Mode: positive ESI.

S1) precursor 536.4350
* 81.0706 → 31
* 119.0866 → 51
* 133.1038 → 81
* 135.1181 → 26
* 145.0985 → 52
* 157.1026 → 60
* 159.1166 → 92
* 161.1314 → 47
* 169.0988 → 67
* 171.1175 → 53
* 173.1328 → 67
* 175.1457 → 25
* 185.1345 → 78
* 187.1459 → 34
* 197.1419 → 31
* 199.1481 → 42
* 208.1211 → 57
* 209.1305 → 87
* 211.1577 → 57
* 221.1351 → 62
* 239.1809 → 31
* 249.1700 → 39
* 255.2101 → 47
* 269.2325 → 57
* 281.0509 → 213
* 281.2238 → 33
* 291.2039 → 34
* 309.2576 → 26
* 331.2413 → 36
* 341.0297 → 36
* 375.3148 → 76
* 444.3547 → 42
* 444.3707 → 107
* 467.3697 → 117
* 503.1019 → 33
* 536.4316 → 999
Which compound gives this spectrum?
Low-mass fragments fit 173.1328 C13H17+, 171.1175 C13H15+, 159.1166 C12H15+, 81.0706 C6H9+. No confident formula. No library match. Eluted at 9.5 min.

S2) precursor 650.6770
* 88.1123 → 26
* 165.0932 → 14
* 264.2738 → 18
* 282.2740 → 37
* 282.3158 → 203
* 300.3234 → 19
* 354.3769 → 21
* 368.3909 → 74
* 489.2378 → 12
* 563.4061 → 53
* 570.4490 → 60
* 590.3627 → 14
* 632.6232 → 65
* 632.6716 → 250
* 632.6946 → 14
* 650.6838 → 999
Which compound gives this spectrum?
Ion formula probably C43H88NO2+. A better scan would help confirm this. Eluted at 9.5 min.
Assigned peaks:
  88.1123 = C5H14N+
  282.3158 = C19H40N+
  632.6716 = C43H86NO+
  650.6838 = C43H88NO2+ precursor

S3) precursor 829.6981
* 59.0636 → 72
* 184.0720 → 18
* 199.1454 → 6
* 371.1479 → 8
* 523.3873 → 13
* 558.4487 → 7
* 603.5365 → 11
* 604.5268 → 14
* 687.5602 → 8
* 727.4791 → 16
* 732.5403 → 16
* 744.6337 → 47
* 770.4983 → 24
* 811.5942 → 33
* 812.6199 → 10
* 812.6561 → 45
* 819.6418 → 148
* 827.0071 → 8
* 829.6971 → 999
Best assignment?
Ion formula probably C51H93N2O6+. This ion alone may not settle the call. Eluted at 9.5 min.

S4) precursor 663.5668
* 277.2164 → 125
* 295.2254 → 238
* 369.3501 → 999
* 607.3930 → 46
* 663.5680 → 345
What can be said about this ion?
Ion C45H75O3+, likely [M+H]+ of C45H74O3; structure open. Likely class: Steroids and steroid derivatives. Eluted at 9.5 min.
Assigned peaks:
  277.2164 = C18H29O2+
  295.2254 = C18H31O3+
  369.3501 = C27H45+
  663.5680 = C45H75O3+ precursor
Possible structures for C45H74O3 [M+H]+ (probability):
  CCCCCc1oc(CCCCCCC(=O)OC2CCC3(C)C(=CCC4C3CCC3(C)C(C(C)CCCC(C)C)CCC43)C2)c(C)c1C 0.14
  something else 0.86

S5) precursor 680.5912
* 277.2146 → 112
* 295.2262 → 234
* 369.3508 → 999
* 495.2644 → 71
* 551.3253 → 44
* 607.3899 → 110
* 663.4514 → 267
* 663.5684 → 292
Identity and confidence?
Tentatively CCCc1oc(CCCCCCCCC(=O)OC2CCC3(C)C(=CCC4C3CCC3(C)C(C(C)CCCC(C)C)CCC43)C2)c(C)c1C or a related isomer (C45H74O3, [M+NH4]+). Likely class: Steroids and steroid derivatives. Eluted at 9.5 min.
Assigned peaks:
  277.2146 = C18H29O2+
  295.2262 = C18H31O3+
  369.3508 = C27H45+
  663.5684 = C45H75O3+

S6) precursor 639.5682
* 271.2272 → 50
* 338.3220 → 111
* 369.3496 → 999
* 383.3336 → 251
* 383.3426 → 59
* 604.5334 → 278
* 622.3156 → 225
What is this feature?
Ion formula probably C43H75O3+. This ion alone may not settle the call. Eluted at 9.6 min.
Assigned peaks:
  271.2272 = C16H31O3+
  369.3496 = C27H45+

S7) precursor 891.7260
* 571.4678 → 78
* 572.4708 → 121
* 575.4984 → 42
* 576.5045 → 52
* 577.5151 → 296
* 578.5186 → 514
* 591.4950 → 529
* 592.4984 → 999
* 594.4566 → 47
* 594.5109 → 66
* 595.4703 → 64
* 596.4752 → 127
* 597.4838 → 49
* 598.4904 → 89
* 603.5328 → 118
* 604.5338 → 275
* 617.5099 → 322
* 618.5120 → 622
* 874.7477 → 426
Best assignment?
The ion is C57H96NO6+. The selected precursor is its M+1 isotope peak. Eluted at 9.6 min.

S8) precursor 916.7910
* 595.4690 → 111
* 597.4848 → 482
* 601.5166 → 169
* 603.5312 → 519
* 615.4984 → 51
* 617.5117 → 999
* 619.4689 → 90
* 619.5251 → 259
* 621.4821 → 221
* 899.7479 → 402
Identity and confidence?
Ion C57H106NO7+, likely [M+NH4]+ of C57H102O7; structure open. Eluted at 9.6 min.
Assigned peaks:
  601.5166 = C39H69O4+
  603.5312 = C39H71O4+
  615.4984 = C39H67O5+
  617.5117 = C39H69O5+

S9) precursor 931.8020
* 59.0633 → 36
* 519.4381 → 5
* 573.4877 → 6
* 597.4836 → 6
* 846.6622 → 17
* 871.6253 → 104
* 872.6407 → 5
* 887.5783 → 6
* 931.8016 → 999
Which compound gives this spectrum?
The ion is C57H107N2O7+. This ion alone may not settle the call. Eluted at 9.6 min.

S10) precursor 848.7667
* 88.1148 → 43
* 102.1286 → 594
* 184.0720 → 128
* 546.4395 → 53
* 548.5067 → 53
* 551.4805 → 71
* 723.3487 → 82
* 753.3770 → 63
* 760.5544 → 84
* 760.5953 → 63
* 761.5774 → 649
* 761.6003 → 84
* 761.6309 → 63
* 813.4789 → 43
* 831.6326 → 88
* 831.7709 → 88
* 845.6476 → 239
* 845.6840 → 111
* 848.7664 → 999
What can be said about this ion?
Ion formula probably C53H102NO6+. A better scan would help confirm this. Eluted at 9.7 min.

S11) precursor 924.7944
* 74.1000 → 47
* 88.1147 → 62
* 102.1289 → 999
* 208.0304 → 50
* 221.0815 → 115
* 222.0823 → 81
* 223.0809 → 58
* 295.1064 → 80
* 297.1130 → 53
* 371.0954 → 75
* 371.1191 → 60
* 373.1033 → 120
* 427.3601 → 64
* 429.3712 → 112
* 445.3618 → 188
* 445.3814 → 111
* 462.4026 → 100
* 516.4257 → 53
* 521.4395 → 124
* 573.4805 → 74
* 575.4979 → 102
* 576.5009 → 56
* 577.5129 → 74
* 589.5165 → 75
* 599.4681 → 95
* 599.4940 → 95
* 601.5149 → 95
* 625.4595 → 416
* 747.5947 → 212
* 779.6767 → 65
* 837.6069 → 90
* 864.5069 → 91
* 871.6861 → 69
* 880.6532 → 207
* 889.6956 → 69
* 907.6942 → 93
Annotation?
Ion formula probably C59H106NO6+. Eluted at 9.7 min.

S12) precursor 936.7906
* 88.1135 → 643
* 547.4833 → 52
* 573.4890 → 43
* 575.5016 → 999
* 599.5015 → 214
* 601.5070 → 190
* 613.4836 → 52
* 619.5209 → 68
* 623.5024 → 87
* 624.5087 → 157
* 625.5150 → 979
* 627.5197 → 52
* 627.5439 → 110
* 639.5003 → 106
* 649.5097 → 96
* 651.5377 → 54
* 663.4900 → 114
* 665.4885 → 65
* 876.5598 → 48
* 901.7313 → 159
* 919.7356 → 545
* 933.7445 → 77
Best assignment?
Ion C60H106NO6+, likely [M+NH4]+ of C60H102O6; structure open. A better scan would help confirm this. Eluted at 9.7 min.
Assigned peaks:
  573.4890 = C37H65O4+
  575.5016 = C37H67O4+
  599.5015 = C39H67O4+
  601.5070 = C38H67NO4+•
  613.4836 = C39H65O5+
  623.5024 = C41H67O4+
  624.5087 = C41H68O4+•
  625.5150 = C41H69O4+
  639.5003 = C41H67O5+
  651.5377 = C43H71O4+

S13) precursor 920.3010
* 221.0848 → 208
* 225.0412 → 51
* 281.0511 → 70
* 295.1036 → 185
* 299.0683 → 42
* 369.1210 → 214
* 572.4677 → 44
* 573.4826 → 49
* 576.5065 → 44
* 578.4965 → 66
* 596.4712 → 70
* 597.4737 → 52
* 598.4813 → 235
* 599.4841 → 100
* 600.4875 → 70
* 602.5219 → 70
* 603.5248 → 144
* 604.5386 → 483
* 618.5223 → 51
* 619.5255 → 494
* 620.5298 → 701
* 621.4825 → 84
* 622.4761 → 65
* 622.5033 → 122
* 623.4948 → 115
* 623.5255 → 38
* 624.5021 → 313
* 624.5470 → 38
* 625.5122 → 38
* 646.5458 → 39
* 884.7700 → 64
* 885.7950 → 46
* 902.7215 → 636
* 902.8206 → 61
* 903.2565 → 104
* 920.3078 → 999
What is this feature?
Likely siloxane background ion. A better scan would help confirm this. Eluted at 9.7 min.

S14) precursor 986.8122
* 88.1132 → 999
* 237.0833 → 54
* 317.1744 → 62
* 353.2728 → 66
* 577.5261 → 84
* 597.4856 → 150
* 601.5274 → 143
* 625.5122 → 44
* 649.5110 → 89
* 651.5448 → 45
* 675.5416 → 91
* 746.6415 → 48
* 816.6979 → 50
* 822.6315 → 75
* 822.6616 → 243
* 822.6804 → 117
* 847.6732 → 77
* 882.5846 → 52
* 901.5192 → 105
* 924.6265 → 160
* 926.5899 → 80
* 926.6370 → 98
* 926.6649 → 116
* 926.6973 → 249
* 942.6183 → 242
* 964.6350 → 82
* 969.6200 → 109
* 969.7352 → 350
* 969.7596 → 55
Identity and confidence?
Ion formula probably C64H108NO6+. Eluted at 9.8 min.

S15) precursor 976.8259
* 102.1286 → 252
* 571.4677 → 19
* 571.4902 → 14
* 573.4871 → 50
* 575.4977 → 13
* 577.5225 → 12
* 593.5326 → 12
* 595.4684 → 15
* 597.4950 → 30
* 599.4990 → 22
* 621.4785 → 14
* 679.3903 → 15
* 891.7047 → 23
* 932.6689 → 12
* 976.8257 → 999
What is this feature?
Ion formula probably C63H110NO6+. Likely class: Glycerolipids. Eluted at 9.8 min.
Assigned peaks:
  573.4871 = C37H65O4+
  595.4684 = C39H63O4+
  976.8257 = C63H110NO6+ precursor

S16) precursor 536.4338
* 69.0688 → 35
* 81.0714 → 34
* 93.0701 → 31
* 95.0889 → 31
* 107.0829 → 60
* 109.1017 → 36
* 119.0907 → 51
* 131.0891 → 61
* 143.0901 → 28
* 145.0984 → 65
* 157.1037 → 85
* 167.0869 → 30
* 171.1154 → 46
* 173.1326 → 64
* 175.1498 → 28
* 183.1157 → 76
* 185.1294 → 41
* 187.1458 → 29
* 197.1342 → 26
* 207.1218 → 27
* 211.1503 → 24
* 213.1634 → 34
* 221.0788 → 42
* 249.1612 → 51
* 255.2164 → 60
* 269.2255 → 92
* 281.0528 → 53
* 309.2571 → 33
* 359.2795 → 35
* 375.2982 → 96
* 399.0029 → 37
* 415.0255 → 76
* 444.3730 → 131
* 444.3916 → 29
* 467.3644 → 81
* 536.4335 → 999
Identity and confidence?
Low-mass fragments fit 173.1326 C13H17+, 109.1017 C8H13+, 93.0701 C7H9+. No confident formula. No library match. Eluted at 9.8 min.

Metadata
Species: Homo sapiens
Study design: Plasma lipidomics of patients with metabolic syndrome across several clinic visits, compared with control subjects. Pooled plasma, experiment pools and lipid standards serve as quality controls.
Time: visit 3
Material: plasma
Clinical group: metabolic syndrome
Title: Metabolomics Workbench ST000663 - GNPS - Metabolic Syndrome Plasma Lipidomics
